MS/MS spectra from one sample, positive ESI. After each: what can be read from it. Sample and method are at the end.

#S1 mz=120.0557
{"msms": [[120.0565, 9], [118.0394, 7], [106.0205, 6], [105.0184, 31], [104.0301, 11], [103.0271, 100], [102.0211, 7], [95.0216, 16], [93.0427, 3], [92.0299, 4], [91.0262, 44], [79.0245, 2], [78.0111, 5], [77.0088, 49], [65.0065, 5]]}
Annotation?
By mass alone: 118.0394 C6H4N3+. Observed at 0.6 min.

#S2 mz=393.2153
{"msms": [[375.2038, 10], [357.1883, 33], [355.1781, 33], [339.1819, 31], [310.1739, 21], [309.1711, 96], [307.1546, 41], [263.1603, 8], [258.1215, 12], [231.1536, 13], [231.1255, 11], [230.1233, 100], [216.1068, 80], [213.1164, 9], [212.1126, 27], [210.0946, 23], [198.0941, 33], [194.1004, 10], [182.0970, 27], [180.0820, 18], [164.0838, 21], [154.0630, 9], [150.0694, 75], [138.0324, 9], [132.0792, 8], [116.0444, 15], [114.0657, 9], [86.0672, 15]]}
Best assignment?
Losses from the precursor: H2O to 375.2038, 3 H2O to 339.1819. By mass alone: 114.0657 C4H8N3O+. Observed at 1.4 min.

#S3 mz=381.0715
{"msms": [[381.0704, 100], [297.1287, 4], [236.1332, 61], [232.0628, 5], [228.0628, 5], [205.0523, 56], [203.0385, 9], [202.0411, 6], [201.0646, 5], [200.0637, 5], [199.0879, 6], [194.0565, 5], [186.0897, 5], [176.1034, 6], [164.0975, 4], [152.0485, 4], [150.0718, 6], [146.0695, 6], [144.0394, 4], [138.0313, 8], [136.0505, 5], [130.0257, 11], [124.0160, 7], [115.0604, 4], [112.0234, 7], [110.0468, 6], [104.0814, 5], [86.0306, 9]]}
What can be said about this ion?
Reads as inorganic or metal-containing ion. This scan alone may not settle the call. Observed at 0.3 min.

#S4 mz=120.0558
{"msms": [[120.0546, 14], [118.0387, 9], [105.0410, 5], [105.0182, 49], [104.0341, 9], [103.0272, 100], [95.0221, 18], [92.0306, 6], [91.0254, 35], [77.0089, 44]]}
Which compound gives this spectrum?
Not annotated. Observed at 0.6 min.

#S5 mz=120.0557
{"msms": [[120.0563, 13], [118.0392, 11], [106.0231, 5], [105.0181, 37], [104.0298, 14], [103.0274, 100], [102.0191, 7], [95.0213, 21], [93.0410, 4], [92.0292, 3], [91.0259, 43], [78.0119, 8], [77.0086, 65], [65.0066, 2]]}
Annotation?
By mass alone: 118.0392 C6H4N3+. Observed at 0.5 min.

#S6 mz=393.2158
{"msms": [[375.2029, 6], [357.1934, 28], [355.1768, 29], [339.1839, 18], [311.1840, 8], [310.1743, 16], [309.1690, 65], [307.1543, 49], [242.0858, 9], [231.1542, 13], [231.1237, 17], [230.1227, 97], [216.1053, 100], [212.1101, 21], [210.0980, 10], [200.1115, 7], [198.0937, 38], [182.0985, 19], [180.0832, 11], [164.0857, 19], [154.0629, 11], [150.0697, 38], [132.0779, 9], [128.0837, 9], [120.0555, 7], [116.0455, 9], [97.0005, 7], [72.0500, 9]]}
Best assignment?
Losses from the precursor: 2 H2O to 357.1934, 3 H2O to 339.1839. By mass alone: 120.0555 C6H6N3+. Observed at 1.4 min.

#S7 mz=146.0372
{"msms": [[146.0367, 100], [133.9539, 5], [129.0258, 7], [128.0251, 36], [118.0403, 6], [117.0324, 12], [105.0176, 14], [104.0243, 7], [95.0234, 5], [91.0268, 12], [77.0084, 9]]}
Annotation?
Losses from the precursor: H2O to 128.0251. Observed at 1.2 min.

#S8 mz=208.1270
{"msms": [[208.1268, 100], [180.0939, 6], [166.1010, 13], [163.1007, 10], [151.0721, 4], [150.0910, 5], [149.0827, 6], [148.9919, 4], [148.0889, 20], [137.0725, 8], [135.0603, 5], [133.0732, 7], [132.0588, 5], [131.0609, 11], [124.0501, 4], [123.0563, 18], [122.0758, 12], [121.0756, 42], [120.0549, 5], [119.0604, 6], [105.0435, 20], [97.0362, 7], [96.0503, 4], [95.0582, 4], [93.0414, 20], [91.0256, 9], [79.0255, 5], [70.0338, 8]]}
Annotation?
Not annotated. Observed at 1.3 min.

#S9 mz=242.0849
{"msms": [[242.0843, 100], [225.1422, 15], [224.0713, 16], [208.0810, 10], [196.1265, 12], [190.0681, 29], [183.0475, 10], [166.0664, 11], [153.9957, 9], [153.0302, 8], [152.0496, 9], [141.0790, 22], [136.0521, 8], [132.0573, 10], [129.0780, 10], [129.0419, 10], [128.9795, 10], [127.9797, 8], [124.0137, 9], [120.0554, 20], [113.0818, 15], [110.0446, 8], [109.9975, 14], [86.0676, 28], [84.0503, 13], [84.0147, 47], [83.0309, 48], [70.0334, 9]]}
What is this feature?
By mass alone: 113.0818 C4H9N4+. Observed at 0.7 min.

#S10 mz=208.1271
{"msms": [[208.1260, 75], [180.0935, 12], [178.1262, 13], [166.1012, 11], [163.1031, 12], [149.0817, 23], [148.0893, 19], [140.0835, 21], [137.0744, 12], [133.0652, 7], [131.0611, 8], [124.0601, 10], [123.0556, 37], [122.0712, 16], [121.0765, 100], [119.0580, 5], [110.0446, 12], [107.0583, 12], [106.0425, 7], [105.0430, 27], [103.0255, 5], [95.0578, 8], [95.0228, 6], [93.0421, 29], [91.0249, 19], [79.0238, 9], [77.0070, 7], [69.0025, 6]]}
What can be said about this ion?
Unassigned. Observed at 1.4 min.

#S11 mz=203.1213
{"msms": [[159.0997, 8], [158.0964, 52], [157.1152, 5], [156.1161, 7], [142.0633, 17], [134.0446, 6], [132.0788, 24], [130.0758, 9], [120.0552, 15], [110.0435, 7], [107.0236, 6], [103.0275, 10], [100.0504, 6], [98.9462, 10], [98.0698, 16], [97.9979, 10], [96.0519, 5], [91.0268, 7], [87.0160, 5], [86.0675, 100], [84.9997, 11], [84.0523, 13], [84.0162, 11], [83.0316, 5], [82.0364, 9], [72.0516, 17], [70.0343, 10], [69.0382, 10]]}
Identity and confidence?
Unknown. Observed at 0.6 min.

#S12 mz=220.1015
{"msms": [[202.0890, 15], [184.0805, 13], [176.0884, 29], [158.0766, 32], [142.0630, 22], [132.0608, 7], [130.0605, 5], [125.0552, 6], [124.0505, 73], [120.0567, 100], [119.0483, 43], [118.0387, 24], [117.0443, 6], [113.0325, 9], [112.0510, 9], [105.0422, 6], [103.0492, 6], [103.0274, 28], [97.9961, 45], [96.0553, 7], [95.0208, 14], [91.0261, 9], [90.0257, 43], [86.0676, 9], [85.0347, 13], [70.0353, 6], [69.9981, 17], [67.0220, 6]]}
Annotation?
Losses from the precursor: 2 H2O to 184.0805. Observed at 0.7 min.

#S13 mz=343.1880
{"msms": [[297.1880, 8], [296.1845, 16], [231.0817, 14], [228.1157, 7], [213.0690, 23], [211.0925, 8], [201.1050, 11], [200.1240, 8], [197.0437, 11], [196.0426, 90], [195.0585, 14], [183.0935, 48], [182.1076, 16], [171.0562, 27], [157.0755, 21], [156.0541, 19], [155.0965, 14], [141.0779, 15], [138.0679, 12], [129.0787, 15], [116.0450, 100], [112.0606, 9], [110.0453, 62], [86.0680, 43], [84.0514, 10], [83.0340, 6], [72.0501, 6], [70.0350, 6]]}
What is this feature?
By mass alone: 157.0755 C10H9N2+. Observed at 0.9 min.

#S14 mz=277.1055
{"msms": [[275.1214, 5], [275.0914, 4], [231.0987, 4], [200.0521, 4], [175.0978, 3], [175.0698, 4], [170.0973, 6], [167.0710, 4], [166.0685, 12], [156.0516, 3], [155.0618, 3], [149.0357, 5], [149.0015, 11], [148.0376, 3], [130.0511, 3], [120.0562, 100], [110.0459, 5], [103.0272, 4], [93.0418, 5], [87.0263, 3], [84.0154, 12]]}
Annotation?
By mass alone: 170.0973 C12H12N+. Observed at 1.1 min.

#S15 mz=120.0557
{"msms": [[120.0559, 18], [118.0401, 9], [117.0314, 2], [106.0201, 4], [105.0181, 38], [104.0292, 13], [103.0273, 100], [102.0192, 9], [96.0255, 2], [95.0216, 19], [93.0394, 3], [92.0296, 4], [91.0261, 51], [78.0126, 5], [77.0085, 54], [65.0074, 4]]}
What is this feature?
No confident match or formula. Observed at 0.5 min.

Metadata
Source given for the study: Several mushrooms species
Acquired on: impact HD
Setting: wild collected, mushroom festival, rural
Material: mushroom fruiting body tissue
Extract: methanol
Dataset: Mount Pisgah Mushrooms 2019 Samples
